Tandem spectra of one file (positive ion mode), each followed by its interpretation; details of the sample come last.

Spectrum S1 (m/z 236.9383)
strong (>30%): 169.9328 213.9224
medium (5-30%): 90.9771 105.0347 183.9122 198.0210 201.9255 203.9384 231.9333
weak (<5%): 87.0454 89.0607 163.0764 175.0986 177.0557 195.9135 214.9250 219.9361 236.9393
Likely inorganic or metal-containing ion. RT = 8.8 min

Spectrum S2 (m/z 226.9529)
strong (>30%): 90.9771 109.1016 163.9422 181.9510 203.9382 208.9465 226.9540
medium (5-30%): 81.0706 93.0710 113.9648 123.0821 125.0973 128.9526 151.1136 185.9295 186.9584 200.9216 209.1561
Likely inorganic or metal-containing ion. This scan alone may not settle the call. RT = 8.8 min

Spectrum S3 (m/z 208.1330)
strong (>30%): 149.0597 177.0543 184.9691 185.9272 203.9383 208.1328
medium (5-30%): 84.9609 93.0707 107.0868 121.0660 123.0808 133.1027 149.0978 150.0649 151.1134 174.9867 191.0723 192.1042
Ion formula probably C12H18NO2+. Much of the strong signal is not assigned to this ion. RT = 8.7 min

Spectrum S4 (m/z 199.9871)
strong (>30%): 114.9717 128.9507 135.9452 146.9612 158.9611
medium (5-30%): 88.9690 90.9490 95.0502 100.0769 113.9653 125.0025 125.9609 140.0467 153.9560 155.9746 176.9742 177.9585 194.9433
Likely inorganic or metal-containing ion. RT = 8.8 min

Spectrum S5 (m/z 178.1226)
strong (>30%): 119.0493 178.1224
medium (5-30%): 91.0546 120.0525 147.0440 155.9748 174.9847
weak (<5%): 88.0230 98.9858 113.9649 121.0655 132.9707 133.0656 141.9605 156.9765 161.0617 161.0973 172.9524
Ion formula probably C11H16NO+. RT = 8.8 min.
Peaks:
  91.0546 C7H7+
  119.0493 C8H7O+
  178.1224 precursor

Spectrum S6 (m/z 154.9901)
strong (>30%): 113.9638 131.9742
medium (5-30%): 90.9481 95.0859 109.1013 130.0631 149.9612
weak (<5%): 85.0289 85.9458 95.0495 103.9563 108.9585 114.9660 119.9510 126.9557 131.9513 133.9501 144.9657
Reads as iron adduct ion (FeC4H7N2O+). RT = 8.8 min

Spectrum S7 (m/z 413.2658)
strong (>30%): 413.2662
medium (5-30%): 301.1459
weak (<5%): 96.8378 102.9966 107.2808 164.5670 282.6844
Composition C24H38NaO4+; not identified further. This scan alone may not settle the call. RT = 8.8 min

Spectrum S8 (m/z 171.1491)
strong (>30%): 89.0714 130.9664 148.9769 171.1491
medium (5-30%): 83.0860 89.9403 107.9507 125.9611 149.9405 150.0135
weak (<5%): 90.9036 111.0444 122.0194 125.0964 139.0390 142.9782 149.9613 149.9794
Ion formula probably C9H19N2O+. This spectrum alone may not be enough to confirm it. Much of the strong signal is not assigned to this ion. RT = 8.7 min

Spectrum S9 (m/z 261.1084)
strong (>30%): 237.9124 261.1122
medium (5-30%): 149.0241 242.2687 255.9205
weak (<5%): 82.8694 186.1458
Likely inorganic or metal-containing ion. This scan alone may not settle the call. RT = 8.8 min

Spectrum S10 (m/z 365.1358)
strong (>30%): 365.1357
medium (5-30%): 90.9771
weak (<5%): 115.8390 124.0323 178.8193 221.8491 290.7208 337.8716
Ion formula probably C20H22NaO5+. This scan alone may not settle the call. RT = 8.8 min

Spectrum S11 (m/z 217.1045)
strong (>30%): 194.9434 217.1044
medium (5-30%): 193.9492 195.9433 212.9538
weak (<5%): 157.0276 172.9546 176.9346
Likely inorganic or metal-containing ion. RT = 8.7 min

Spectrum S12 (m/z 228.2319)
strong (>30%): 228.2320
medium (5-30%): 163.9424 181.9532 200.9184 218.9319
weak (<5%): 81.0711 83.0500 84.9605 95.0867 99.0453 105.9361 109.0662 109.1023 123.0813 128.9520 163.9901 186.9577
Likely inorganic or metal-containing ion. RT = 8.9 min

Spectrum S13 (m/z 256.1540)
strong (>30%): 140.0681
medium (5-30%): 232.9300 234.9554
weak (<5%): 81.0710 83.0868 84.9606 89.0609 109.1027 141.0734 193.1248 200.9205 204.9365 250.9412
Ion formula probably C13H22NO4+. This spectrum alone may not be enough to confirm it. Much of the strong signal is not assigned to this ion. RT = 8.9 min

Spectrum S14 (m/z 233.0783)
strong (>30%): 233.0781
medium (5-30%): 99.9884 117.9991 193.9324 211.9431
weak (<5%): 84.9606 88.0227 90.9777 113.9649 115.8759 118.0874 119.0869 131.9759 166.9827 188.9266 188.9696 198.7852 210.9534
Likely inorganic or metal-containing ion. This scan alone may not settle the call. RT = 8.8 min

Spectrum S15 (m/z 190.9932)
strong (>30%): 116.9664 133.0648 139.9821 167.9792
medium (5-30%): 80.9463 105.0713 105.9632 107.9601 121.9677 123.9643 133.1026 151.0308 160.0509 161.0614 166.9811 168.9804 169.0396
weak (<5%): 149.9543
Likely inorganic or metal-containing ion. RT = 8.8 min

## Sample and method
Source given for the study: drinking fountain
Acquired on: Q Exactive
Preparation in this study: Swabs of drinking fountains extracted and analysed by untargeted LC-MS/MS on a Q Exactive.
Material: drinking fountain swab
Setting: public drinking fountain
Study: Wide MS Course Human Habitat Group 5
